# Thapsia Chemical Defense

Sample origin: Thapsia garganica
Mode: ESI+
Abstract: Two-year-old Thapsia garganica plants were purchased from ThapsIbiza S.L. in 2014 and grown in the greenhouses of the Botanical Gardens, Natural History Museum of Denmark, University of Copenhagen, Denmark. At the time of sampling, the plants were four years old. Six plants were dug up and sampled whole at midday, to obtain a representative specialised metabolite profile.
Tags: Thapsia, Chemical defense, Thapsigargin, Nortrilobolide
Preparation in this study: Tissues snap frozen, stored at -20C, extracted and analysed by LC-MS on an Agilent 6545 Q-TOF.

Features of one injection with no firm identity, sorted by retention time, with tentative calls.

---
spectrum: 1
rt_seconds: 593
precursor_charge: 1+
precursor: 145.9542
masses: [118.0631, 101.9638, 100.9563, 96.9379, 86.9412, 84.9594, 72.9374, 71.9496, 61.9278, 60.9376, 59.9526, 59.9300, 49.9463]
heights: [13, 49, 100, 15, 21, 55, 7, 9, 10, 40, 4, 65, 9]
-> Likely inorganic or metal-containing ion.

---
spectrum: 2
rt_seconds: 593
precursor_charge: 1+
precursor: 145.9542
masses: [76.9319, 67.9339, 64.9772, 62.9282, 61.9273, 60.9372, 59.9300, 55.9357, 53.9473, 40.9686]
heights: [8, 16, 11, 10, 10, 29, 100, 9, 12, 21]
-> Likely inorganic or metal-containing ion.

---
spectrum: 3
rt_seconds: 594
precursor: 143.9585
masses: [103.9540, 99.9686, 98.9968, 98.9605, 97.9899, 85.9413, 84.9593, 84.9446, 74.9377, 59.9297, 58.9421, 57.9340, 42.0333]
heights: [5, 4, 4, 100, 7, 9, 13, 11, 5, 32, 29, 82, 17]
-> Likely inorganic or metal-containing ion.

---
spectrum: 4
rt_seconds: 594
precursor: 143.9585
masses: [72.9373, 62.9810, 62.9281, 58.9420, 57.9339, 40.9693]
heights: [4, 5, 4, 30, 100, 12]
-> Likely inorganic or metal-containing ion.

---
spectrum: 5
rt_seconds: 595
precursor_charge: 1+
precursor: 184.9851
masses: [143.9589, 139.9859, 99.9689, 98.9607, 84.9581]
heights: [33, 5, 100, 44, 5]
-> Likely inorganic or metal-containing ion.

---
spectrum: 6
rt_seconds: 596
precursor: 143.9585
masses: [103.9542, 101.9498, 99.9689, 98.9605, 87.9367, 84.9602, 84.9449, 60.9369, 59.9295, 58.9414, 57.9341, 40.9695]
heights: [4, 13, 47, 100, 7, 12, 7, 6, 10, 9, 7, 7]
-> Likely inorganic or metal-containing ion.

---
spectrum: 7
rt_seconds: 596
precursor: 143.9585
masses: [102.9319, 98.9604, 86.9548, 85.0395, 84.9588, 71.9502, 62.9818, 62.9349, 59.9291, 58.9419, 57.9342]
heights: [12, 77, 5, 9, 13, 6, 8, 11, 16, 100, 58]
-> Likely inorganic or metal-containing ion.

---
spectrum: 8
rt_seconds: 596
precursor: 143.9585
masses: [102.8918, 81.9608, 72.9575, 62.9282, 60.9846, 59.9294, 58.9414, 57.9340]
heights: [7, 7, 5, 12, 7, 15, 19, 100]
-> Likely inorganic or metal-containing ion.

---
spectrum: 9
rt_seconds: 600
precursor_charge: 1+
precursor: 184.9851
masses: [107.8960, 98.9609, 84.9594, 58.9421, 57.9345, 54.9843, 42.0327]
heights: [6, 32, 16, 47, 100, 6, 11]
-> Likely inorganic or metal-containing ion.
